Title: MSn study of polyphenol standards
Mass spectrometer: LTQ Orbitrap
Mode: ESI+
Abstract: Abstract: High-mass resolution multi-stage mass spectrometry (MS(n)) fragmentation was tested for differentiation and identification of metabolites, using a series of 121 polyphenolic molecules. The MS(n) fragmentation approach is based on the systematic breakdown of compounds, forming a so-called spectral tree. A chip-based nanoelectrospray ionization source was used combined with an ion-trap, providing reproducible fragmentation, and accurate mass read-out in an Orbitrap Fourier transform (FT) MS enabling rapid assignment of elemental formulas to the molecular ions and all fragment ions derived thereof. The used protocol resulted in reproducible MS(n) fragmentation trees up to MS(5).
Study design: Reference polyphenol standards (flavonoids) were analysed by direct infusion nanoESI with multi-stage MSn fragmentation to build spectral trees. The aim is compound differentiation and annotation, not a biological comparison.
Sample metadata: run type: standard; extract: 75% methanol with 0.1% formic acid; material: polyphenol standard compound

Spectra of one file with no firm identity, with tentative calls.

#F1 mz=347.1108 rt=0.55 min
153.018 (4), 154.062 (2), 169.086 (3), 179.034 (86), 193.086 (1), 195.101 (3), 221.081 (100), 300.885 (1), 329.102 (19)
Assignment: No formula scored well. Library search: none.

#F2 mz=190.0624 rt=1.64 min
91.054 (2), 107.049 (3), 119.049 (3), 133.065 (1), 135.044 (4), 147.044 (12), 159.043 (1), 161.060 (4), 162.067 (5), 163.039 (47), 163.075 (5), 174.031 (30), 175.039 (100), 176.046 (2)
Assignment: Likely metal adduct ion. Estimated probability 0.77.

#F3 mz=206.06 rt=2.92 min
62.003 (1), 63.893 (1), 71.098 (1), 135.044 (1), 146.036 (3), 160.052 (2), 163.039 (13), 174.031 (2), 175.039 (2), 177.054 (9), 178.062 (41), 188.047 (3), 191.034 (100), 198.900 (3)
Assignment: Likely calcium adduct ion: CaC10H14O2+. Estimated probability 0.90.

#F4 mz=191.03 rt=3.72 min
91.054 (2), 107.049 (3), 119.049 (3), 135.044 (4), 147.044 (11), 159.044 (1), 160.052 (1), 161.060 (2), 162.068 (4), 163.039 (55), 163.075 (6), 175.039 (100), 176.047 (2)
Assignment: Likely metal adduct ion. Estimated probability 0.76.

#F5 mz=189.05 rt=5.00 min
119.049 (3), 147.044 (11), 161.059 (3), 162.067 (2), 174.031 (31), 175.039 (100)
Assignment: Likely calcium adduct ion: CaC6H15NOS+. Estimated probability 0.52.

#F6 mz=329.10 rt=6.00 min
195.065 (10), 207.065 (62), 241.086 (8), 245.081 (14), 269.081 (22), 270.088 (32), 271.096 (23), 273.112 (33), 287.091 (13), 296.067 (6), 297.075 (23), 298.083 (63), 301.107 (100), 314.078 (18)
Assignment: No formula scored well. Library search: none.

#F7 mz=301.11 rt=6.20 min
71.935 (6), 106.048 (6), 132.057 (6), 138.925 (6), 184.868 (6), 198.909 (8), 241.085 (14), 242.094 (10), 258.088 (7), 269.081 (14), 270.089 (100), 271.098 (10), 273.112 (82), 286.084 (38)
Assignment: No formula scored well. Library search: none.

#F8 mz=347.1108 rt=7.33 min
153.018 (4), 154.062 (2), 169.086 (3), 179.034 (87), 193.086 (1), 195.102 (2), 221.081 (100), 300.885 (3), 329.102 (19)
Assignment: No formula scored well. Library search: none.

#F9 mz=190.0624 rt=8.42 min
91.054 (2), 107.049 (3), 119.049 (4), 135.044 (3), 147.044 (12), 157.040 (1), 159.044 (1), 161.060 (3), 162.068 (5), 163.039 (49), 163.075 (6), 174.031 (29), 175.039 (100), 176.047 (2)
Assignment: Likely metal adduct ion. Estimated probability 0.77.

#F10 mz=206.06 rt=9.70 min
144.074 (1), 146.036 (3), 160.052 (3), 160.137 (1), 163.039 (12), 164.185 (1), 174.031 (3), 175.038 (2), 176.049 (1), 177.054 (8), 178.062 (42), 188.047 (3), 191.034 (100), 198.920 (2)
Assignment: Likely calcium adduct ion: CaC10H14O2+. Estimated probability 0.90.

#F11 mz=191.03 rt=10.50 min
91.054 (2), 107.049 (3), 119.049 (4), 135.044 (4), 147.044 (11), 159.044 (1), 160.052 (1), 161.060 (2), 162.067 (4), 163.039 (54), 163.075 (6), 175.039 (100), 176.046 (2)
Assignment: Likely metal adduct ion. Estimated probability 0.76.

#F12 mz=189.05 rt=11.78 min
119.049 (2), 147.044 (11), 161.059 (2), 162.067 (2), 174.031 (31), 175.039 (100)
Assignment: Likely calcium adduct ion: CaC6H15NOS+. Estimated probability 0.52.

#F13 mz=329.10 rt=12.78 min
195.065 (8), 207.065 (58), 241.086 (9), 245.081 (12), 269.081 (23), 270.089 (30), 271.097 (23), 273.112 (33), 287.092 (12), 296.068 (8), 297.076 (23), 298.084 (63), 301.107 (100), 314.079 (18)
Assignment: No formula scored well. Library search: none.

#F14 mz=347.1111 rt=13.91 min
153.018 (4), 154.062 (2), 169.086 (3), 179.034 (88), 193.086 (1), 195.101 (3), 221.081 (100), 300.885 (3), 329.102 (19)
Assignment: No formula scored well. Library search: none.

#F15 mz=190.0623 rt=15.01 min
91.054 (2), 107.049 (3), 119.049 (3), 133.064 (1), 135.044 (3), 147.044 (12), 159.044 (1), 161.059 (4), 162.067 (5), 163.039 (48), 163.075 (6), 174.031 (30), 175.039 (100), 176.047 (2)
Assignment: Likely metal adduct ion. Estimated probability 0.77.
